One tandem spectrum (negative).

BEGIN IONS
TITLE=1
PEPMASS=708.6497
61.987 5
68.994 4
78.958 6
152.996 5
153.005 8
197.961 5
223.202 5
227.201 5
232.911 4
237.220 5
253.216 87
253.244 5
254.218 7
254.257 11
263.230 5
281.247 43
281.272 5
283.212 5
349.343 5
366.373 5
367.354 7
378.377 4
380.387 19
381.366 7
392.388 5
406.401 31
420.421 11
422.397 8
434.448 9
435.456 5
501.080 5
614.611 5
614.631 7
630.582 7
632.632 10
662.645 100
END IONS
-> Ion formula C44H86NO5-; adduct and structure open.
